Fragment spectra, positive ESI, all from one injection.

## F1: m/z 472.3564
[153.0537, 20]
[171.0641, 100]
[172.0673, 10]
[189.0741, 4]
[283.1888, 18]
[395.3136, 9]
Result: Best ion formula, uncertain: C26H50NO6+. Estimated probability 0.69. Observed at 13.1 min.

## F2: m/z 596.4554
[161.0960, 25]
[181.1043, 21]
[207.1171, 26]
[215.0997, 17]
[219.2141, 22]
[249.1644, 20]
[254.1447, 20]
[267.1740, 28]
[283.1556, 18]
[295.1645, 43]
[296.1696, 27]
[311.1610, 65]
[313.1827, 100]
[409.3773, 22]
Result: No formula scored well. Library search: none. Observed at 13.3 min.

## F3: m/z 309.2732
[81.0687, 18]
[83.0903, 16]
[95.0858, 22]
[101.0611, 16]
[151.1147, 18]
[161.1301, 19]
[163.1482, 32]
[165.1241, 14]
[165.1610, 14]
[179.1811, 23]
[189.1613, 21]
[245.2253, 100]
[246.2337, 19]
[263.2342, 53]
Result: Low-mass fragments fit 101.0611 C5H9O2+. No formula scored well. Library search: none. Observed at 13.4 min.

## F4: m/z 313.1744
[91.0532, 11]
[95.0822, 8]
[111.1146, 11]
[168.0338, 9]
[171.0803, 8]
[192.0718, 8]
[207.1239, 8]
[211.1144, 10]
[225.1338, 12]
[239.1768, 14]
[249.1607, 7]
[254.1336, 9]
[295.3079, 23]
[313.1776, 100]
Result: No formula scored well. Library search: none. Observed at 13.1 min.

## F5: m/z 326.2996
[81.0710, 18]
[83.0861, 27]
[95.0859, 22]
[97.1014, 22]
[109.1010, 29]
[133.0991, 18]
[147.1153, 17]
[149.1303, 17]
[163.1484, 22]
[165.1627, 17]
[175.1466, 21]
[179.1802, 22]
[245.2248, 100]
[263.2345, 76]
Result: Low-mass fragments fit 97.1014 C7H13+, 95.0859 C7H11+, 83.0861 C6H11+. No formula scored well. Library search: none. Observed at 13.4 min.

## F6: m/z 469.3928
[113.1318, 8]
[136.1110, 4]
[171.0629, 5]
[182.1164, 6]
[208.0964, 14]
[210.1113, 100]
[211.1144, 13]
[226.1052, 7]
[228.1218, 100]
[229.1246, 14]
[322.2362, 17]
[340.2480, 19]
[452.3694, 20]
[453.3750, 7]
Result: Losses from the precursor: NH3 to 452.3694. Low-mass fragments fit 113.1318 C8H17+. No formula scored well. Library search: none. Observed at 13.5 min.

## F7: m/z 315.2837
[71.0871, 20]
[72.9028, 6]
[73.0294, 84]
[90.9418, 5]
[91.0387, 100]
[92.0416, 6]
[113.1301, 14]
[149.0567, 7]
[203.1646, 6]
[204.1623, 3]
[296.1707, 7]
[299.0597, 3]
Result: Low-mass fragments fit 73.0294 C3H5O2+, 71.0871 C5H11+. No formula scored well. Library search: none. Observed at 12.9 min.

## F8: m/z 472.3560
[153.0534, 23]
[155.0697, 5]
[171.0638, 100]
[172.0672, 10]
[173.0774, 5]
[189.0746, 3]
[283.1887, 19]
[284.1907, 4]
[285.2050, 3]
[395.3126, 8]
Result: Assigned ions: 395.3126 C24H43O4+, 283.1887 C16H27O4+, 171.0638 C8H11O4+, 153.0534 C8H9O3+. Best ion formula, uncertain: C26H50NO6+. Estimated probability 0.69. Observed at 13.1 min.

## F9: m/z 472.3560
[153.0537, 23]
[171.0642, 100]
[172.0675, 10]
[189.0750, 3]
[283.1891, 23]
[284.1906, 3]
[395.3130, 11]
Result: Candidate ion formulas, none certain: C25H50N3O3S+ 0.13. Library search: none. Observed at 13.2 min.

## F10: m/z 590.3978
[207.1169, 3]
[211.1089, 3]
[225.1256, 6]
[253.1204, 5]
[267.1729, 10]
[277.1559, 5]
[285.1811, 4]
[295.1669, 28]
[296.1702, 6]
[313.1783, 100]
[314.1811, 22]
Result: Candidate ion formulas, none certain: C34H57NO5P+ 0.09. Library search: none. Observed at 13.0 min.

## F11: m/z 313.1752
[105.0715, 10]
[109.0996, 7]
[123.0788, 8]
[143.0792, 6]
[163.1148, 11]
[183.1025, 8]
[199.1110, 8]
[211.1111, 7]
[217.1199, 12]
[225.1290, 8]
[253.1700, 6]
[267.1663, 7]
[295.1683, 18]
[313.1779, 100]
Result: No formula scored well. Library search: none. Observed at 13.6 min.

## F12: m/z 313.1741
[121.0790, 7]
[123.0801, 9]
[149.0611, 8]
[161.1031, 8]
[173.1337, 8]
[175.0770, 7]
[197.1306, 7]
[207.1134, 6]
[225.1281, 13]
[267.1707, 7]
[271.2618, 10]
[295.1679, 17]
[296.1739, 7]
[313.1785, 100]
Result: Losses from the precursor: CH2O2 to 267.1707. No formula scored well. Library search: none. Observed at 13.6 min.

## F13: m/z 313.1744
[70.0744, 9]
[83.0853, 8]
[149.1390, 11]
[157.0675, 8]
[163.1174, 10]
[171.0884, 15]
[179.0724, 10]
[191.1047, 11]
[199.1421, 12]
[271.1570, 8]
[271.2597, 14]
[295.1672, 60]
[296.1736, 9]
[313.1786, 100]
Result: Candidate ion formulas, none certain: C15H25N2O5+ 0.67. If right, neutral C15H24N2O5, [M+H]+. If C15H25N2O5+: main product ions: 295.1672 C15H23N2O4+, 199.1421 C10H19N2O2+, 191.1047 C12H15O2+, 83.0853 C6H11+. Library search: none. Observed at 13.6 min.

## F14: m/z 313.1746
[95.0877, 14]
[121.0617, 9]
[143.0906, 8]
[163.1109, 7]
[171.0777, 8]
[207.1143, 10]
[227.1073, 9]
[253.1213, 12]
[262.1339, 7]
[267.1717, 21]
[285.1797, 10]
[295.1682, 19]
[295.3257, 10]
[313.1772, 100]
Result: Losses from the precursor: CO to 285.1797. No formula scored well. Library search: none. Observed at 13.1 min.

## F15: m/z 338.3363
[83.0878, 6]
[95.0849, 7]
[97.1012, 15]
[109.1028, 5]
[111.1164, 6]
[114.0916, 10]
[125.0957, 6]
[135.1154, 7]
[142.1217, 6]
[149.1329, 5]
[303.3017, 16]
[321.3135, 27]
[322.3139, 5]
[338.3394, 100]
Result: Low-mass fragments fit 111.1164 C8H15+, 109.1028 C8H13+, 97.1012 C7H13+. No formula scored well. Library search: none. Observed at 12.9 min.

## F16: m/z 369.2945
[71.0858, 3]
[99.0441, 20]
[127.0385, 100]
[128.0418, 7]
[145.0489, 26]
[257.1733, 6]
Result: Likely formula C22H40O4 ([M+H]+, ion C22H41O4+). Estimated probability 0.74. Observed at 13.4 min.

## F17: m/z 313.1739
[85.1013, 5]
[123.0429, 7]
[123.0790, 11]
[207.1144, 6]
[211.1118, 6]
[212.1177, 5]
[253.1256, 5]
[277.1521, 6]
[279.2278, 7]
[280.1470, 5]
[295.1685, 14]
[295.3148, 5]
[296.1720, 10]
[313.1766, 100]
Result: Losses from the precursor: 2 H2O to 277.1521. Low-mass fragments fit 85.1013 C6H13+. No formula scored well. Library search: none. Observed at 13.2 min.

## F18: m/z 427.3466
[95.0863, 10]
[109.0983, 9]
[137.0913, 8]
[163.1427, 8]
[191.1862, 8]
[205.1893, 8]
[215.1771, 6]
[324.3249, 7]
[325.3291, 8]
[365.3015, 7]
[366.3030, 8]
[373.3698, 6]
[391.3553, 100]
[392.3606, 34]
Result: Low-mass fragments fit 95.0863 C7H11+. No formula scored well. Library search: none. Observed at 13.4 min.

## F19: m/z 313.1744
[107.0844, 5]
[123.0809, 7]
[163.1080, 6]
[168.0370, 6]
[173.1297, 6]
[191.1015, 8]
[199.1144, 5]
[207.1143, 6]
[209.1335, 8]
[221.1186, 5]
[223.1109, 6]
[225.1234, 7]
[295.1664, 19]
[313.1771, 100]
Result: No formula scored well. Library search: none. Observed at 13.5 min.

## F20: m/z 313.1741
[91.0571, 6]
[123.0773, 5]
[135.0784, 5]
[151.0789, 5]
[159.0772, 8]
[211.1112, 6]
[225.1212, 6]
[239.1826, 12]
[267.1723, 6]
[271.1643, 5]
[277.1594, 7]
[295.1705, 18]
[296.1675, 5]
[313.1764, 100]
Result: Losses from the precursor: C2H2O to 271.1643. No formula scored well. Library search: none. Observed at 13.2 min.

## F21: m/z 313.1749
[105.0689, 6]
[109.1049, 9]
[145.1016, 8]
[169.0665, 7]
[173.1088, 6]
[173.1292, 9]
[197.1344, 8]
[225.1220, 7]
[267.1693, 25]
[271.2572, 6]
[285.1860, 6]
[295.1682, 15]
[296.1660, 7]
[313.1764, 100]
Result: Losses from the precursor: CH2O2 to 267.1693. No formula scored well. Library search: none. Observed at 13.6 min.

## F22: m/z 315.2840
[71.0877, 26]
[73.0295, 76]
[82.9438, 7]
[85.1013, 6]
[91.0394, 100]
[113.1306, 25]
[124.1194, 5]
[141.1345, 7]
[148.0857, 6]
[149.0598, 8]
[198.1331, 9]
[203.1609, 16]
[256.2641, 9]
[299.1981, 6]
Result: Low-mass fragments fit 113.1306 C8H17+, 85.1013 C6H13+, 73.0295 C3H5O2+. No formula scored well. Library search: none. Observed at 13.0 min.

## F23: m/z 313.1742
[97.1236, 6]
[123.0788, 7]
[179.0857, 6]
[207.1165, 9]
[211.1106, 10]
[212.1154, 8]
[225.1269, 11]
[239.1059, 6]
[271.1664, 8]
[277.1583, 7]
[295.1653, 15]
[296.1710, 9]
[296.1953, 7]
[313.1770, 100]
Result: Losses from the precursor: H2O to 295.1653. Candidate ion formulas, none certain: C13H30O6P+ 0.12. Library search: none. Observed at 13.5 min.

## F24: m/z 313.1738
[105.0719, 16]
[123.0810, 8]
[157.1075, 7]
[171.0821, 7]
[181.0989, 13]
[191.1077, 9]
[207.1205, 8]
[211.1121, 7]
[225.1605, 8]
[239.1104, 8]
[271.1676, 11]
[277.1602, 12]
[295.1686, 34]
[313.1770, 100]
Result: No formula scored well. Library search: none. Observed at 13.5 min.

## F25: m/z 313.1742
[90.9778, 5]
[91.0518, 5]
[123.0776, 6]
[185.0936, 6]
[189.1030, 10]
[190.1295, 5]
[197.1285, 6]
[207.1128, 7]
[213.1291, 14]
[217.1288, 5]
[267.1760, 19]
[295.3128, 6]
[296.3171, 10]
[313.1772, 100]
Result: No formula scored well. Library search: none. Observed at 13.1 min.

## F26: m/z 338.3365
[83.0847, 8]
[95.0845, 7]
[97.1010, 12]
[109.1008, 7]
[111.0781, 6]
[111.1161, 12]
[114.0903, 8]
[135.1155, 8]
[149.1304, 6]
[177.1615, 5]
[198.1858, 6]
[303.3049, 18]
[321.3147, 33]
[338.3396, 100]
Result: Tentatively the lipid FA 22:1 amide (C22H43NO, [M+H]+). Estimated probability 0.60. Observed at 12.9 min.

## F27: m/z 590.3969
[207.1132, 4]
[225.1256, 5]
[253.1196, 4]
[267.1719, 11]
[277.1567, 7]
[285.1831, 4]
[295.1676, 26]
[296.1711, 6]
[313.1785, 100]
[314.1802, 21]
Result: Candidate ion formulas, none certain: C34H57NO5P+ 0.09. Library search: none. Observed at 13.0 min.

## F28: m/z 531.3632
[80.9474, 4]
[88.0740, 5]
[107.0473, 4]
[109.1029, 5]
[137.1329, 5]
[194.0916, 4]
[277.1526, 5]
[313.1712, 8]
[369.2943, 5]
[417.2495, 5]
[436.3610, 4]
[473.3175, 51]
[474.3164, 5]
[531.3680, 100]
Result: Low-mass fragments fit 137.1329 C10H17+, 88.0740 C4H10NO+. No formula scored well. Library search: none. Observed at 13.6 min.

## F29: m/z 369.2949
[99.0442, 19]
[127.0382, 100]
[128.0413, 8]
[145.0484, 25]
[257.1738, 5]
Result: Likely formula C22H40O4 ([M+H]+, ion C22H41O4+). Estimated probability 0.74. Observed at 13.4 min.

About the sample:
Organism: Euphorbia lathyris
Acquired on: Maxis II q-TOF
Preparation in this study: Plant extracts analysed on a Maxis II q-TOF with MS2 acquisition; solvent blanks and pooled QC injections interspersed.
Run details: material: stem
Dataset: Various plant parts
Repository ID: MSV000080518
